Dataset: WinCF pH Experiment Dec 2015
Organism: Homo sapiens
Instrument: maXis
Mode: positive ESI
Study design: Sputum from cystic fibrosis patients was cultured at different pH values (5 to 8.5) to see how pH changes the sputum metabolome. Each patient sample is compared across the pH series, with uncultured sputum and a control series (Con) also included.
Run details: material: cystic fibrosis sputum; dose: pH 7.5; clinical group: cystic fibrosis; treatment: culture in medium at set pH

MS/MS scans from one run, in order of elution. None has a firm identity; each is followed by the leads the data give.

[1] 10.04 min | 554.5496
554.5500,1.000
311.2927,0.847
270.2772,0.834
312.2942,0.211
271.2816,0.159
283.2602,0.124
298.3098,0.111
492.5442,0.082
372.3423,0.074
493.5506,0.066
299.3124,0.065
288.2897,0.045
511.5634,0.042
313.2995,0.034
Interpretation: Tentative formulas, best first: C35H72NO3+, score 0.61. The first would be C35H71NO3 as [M+H]+. Under C35H72NO3+: main product ions: 311.2927 C20H39O2+, 298.3098 C19H40NO+, 288.2897 C17H38NO2+, 283.2602 C18H35O2+, 270.2772 C17H36NO+. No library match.

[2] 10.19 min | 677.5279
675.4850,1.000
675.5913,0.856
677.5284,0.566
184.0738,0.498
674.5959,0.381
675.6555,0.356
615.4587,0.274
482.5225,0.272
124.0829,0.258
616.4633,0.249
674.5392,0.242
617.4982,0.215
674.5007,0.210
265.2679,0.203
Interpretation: Formula: undetermined. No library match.

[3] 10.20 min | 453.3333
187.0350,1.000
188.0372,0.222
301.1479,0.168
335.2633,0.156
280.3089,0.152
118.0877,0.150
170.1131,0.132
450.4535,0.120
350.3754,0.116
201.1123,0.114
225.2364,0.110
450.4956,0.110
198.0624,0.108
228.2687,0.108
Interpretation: Ion formula probably C30H45O3+. This scan alone may not settle the call. Much of the strong signal is not assigned to this ion.

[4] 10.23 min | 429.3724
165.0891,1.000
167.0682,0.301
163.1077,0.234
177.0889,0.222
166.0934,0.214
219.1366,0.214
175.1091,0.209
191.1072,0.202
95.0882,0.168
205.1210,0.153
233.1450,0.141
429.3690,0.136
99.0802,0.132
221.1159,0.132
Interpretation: The ion is C29H49O2+. This scan alone may not settle the call. Much of the strong signal is not assigned to this ion.

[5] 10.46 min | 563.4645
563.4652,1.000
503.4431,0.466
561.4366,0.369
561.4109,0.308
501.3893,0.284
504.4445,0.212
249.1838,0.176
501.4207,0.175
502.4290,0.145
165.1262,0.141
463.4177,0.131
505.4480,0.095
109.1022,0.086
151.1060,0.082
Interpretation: Mass differences fit C2H4O2 to 503.4431. Fragments with one fitting formula: 151.1060 C5H15N2O3+. Formula: undetermined. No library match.

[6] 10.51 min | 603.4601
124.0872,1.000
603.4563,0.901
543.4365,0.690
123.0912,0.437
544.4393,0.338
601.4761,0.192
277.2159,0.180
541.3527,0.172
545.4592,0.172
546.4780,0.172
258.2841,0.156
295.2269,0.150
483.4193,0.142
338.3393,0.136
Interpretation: Fragments with one fitting formula: 123.0912 C7H11N2+. Formula: undetermined. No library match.

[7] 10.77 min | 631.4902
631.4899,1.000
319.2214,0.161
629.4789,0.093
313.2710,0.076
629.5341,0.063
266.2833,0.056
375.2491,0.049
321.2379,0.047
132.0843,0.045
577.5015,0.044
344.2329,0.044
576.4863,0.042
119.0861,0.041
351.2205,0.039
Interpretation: Fragments with one fitting formula: 119.0861 C9H11+. Formula: undetermined. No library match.

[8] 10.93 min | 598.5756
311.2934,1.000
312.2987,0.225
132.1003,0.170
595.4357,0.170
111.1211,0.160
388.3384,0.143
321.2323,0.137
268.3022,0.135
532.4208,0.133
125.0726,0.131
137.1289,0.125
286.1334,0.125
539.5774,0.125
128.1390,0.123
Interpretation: Ion formula probably C37H76NO4+. This scan alone may not settle the call.

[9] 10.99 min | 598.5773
311.2941,1.000 [C20H39O2+]
312.2944,0.366
598.5848,0.182
286.3031,0.135
443.4749,0.118
596.5715,0.114
139.1468,0.103 [C10H19+]
177.1143,0.100
265.2671,0.099
227.1951,0.098
253.1028,0.096
595.3722,0.096
403.4282,0.095
327.2338,0.094
Interpretation: Ion formula probably C37H76NO4+. This scan alone may not settle the call. (p = 0.80)

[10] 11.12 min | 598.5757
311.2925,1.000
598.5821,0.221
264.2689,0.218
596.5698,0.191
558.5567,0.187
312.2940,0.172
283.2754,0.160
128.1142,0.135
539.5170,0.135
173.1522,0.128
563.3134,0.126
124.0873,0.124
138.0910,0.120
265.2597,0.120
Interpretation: Ion formula probably C37H76NO4+. This scan alone may not settle the call.

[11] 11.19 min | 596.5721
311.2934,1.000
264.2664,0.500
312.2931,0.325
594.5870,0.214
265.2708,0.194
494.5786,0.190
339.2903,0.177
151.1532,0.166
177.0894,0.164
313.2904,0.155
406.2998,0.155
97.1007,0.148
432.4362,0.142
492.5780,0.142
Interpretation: Fragments with one fitting formula: 97.1007 C7H13+. Formula: undetermined. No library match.

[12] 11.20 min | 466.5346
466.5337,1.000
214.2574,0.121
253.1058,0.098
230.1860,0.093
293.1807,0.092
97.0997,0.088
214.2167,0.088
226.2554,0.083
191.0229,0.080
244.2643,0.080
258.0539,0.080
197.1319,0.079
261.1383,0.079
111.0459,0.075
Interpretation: Ion formula probably C32H68N+. This scan alone may not settle the call.

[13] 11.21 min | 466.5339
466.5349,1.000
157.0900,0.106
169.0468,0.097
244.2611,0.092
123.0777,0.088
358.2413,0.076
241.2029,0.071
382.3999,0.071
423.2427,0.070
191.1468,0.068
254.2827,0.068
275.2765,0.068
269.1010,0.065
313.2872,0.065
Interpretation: Ion formula probably C32H68N+. This scan alone may not settle the call.

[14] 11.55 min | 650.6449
264.2659,1.000 [C18H34N+]
282.2762,0.229 [C18H36NO+]
265.2681,0.202
647.5512,0.183
648.5472,0.155
252.2693,0.150 [C17H34N+]
283.2804,0.105
647.6240,0.083
368.3994,0.079
250.2546,0.073
588.5258,0.072
345.2369,0.064
139.1442,0.063
175.0943,0.061
Interpretation: Tentatively the lipid Cer 42:1;O2 (C42H83NO3, [M+H]+). (p = 0.58)

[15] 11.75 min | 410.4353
158.1523,1.000 [C9H20NO+]
410.4345,0.730 [C27H56NO+ (precursor)]
159.1575,0.117
229.1289,0.060
283.2760,0.059
98.0994,0.053
140.1401,0.052
186.1945,0.052
225.0876,0.051
173.1761,0.050
361.2387,0.050
192.0989,0.049
146.0974,0.048
408.3022,0.046
Interpretation: Ion formula probably C27H56NO+. This scan alone may not settle the call. (p = 0.84)
